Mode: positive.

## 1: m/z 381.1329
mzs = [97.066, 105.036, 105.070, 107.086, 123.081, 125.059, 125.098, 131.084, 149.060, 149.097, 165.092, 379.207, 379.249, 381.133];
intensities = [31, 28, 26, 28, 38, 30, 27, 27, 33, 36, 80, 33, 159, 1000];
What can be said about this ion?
Low-mass fragments fit 107.086 C8H11+. RT = 399 s

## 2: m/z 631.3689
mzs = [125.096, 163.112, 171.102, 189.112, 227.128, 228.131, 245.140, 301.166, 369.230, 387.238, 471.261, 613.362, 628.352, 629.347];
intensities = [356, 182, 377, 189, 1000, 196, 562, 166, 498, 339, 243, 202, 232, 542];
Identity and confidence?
Precursor loses H2O to 613.362. Tentative formulas, best first: C33H51N4O8+ (score 0.09, explains 100%). RT = 377 s

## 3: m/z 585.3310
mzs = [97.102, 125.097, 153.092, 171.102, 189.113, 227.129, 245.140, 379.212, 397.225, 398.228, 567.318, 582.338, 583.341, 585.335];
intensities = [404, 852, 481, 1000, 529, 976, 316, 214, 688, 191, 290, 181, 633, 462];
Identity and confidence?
Precursor loses H2O to 567.318. Low-mass fragments fit 97.102 C7H13+. Tentative formulas, best first: C30H49O11+ (score 0.27, explains 90%). RT = 383 s

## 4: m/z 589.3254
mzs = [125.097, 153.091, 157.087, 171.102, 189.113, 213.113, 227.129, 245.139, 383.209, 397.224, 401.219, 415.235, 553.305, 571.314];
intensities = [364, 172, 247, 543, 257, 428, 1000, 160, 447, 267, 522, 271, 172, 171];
ion = ["", "C9H13O2+", "C8H13O3+", "C9H15O3+", "C9H17O4+", "C11H17O4+", "C12H19O4+", "C12H21O5+", "C20H31O7+", "C21H33O7+", "C20H33O8+", "C21H35O8+", "C29H45O10+ (loss of 2 H2O)", "C29H47O11+ (loss of H2O)"]
Which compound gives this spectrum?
Ion formula probably C29H49O12+. RT = 373 s

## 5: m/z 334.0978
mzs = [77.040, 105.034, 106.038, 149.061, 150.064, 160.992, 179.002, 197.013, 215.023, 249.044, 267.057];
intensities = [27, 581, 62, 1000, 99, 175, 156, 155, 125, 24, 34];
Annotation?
Unknown. RT = 397 s

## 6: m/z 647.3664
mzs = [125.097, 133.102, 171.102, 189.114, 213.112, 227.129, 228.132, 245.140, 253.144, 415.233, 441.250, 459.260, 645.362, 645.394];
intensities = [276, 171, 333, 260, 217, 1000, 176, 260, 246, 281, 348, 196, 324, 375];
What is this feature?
Not annotated. RT = 372 s

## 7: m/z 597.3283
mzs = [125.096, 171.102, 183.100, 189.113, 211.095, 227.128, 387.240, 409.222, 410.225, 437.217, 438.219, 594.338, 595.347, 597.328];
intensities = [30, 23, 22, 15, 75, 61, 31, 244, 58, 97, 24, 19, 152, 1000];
ion = ["", "C9H15O3+", "", "C9H17O4+", "", "C12H19O4+", "", "", "", "C21H34NaO8+", "", "", "", "C29H50NaO11+ precursor"]
Annotation?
Ion formula probably C29H50NaO11+. RT = 378 s

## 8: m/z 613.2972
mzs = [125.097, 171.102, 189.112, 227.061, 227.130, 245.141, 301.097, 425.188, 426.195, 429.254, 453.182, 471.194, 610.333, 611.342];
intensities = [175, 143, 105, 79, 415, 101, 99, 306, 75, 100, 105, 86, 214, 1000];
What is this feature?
Ion formula C29H50KO11+; adduct and structure open. Another ion of the same compound would help confirm this. Some main peaks are unassigned, so the spectrum may be mixed. RT = 379 s

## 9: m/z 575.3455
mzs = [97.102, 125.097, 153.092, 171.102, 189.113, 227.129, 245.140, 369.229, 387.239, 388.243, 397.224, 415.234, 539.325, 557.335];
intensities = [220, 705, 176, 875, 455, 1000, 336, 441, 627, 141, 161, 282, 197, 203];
ion = ["C7H13+", "", "C9H13O2+", "C9H15O3+", "C9H17O4+", "C12H19O4+", "C12H21O5+", "C20H33O6+", "C20H35O7+", "", "C21H33O7+", "C21H35O8+", "C29H47O9+ (loss of 2 H2O)", "C29H49O10+ (loss of H2O)"]
Identity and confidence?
Ion formula probably C29H51O11+. RT = 378 s

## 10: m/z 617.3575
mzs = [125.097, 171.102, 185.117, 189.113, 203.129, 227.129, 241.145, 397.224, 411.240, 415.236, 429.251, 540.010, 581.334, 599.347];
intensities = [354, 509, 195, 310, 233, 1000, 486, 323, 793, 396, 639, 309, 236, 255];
ion = ["", "C9H15O3+", "C10H17O3+", "C9H17O4+", "C10H19O4+", "C12H19O4+", "C13H21O4+", "C21H33O7+", "C22H35O7+", "C21H35O8+", "C22H37O8+", "", "C31H49O10+ (loss of 2 H2O)", "C31H51O11+ (loss of H2O)"]
What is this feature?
Ion formula probably C31H53O12+. RT = 395 s

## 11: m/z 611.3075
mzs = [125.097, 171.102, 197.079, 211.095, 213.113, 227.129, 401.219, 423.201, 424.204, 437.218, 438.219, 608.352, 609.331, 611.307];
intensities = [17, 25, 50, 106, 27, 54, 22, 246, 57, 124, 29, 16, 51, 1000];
ion = ["", "C9H15O3+", "", "", "C11H17O4+", "C12H19O4+", "", "", "", "", "", "", "", "C29H48NaO12+ precursor"]
What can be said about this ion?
Ion formula probably C29H48NaO12+. RT = 373 s

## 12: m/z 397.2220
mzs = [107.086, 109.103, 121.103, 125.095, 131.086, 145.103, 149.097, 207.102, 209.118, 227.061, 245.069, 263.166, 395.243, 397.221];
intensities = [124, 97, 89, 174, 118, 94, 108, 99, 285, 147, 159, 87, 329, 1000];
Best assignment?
Low-mass fragments fit 107.086 C8H11+. RT = 390 s

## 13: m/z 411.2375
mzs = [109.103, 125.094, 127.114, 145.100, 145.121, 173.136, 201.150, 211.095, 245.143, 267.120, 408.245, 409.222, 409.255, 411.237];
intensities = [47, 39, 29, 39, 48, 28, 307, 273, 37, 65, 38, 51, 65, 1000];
ion = ["C8H13+", "", "", "", "C8H17O2+", "", "C11H21O3+", "", "", "C12H20NaO5+", "", "", "", "C20H36NaO7+ precursor"]
What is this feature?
Ion formula probably C20H36NaO7+. RT = 397 s

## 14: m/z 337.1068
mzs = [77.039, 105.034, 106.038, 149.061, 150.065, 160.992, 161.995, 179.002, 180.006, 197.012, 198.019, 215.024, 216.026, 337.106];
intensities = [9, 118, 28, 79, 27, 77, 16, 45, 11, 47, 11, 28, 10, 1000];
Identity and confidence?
Likely Diethylene glycol dibenzoate, O=C(OCCOCCOC(=O)c1ccccc1)c1ccccc1 (C18H18O5, [M+Na]+). RT = 395 s

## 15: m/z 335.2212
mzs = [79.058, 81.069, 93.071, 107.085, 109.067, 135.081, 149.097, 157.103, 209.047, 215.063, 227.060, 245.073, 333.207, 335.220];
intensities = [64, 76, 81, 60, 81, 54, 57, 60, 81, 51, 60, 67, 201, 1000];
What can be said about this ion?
Ion C20H31O4+, likely [M+H]+ of C20H30O4; structure open. RT = 385 s

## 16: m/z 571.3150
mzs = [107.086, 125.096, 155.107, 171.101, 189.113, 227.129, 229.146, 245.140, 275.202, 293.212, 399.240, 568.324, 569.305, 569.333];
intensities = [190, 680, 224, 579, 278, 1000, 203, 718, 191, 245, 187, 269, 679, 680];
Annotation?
Unknown. RT = 374 s

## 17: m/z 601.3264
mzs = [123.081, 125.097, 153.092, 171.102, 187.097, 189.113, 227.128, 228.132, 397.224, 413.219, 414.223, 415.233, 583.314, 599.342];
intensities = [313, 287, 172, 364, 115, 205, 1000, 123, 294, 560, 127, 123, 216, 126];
ion = ["C8H11O+", "", "C9H13O2+", "C9H15O3+", "C9H15O4+", "C9H17O4+", "C12H19O4+", "", "C21H33O7+", "C21H33O8+", "", "C21H35O8+", "C30H47O11+ (loss of H2O)", ""]
Identity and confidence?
Ion C30H49O12+, likely [M+H]+ of C30H48O12; structure open. A better scan would help confirm this. (p = 0.78). RT = 374 s

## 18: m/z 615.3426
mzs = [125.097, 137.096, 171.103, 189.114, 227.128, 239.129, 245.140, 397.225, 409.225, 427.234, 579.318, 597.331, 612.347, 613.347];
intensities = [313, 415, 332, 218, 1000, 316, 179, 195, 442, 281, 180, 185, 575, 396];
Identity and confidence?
Precursor loses H2O to 597.331, 2 H2O to 579.318. RT = 389 s

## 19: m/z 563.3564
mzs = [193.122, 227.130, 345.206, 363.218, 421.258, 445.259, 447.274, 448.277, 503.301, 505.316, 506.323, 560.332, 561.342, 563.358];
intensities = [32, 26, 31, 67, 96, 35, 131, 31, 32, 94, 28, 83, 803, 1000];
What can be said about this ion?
Tentative formulas, best first: C32H51O8+ (score 0.72, explains 93%); C27H51N2O10+ (score 0.11, explains 95%). If right, neutral C32H50O8, [M+H]+. Assuming C32H51O8+: fragments: 505.316 C29H45O7+, 503.301 C29H43O7+, 447.274 C26H39O6+, 445.259 C26H37O6+, 421.258 C24H37O6+, 363.218 C21H31O5+. RT = 387 s

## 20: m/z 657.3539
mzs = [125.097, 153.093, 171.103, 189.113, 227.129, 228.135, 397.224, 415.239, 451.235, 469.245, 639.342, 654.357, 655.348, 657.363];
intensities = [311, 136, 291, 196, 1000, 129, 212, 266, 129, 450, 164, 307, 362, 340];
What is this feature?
Precursor loses H2O to 639.342. Tentative formulas, best first: C32H53N2O12+ (score 0.10, explains 94%). RT = 393 s

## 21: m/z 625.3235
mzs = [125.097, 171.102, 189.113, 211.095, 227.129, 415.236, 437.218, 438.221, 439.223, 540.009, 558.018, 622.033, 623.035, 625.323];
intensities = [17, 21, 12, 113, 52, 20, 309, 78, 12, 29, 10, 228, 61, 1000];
ion = ["", "C9H15O3+", "", "", "C12H19O4+", "C21H35O8+", "", "", "", "", "", "", "", "C30H50NaO12+ precursor"]
Best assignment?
Ion formula probably C30H50NaO12+. RT = 383 s

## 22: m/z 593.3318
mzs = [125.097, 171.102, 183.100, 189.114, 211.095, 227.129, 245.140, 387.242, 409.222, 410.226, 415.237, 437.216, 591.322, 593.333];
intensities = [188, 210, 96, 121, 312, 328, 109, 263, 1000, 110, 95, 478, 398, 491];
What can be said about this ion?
Tentative formulas, best first: C32H49O10+ (score 0.17, explains 96%). RT = 377 s

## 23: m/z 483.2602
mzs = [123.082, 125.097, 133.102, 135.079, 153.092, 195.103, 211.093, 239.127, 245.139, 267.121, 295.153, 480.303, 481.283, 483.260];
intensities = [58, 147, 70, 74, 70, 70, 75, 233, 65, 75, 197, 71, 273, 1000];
ion = ["C8H11O+", "", "C10H13+", "", "C9H13O2+", "C11H15O3+", "C9H16NaO4+", "", "C12H21O5+", "", "", "", "", "C23H40NaO9+ precursor"]
What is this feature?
Ion C23H40NaO9+, likely [M+Na]+ of C23H40O9; structure open. Class: Glycerolipids. (p = 0.96). RT = 379 s

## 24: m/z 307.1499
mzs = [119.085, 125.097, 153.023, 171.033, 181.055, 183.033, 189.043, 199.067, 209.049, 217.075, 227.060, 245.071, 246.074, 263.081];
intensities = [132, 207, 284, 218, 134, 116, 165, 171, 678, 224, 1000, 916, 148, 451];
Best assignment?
Reads as calcium adduct ion (CaC12H29NO3S+). (p = 0.56). RT = 378 s

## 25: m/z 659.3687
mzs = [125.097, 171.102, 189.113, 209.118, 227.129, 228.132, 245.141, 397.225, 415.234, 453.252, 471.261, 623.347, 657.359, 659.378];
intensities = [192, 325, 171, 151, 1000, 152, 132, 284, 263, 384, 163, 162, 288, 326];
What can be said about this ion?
Precursor loses 2 H2O to 623.347. RT = 387 s

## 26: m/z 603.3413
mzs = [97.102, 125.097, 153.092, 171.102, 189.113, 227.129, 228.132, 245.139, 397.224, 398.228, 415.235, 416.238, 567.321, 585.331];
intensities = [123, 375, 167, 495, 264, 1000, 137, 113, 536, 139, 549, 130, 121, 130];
ion = ["C7H13+", "", "C9H13O2+", "C9H15O3+", "C9H17O4+", "C12H19O4+", "", "C12H21O5+", "C21H33O7+", "", "C21H35O8+", "", "C30H47O10+ (loss of 2 H2O)", "C30H49O11+ (loss of H2O)"]
Annotation?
Ion formula probably C30H51O12+. RT = 383 s

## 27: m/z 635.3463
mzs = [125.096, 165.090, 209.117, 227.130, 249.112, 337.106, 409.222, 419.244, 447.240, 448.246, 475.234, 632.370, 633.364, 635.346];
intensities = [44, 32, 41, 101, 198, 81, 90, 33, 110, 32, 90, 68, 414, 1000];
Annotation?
No annotation. RT = 400 s

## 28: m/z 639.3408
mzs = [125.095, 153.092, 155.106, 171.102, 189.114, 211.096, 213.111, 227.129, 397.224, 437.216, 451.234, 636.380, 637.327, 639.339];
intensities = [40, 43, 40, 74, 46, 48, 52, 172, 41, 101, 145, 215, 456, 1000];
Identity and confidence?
Unassigned. RT = 380 s

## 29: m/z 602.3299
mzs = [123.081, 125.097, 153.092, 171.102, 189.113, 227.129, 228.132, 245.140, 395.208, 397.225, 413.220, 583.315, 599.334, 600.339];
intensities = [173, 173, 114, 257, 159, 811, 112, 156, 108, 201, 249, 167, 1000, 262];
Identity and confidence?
No confident match or formula. RT = 377 s

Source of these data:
Source: Homo sapiens
Acquired on: maXis
Study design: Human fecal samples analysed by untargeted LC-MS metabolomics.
Preparation in this study: C18 reversed-phase UPLC coupled to Bruker Daltonics maXis Impact QTOF mass spectrometer.
Sample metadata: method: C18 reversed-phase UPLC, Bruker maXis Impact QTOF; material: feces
Study: ONR - Human- QTOF
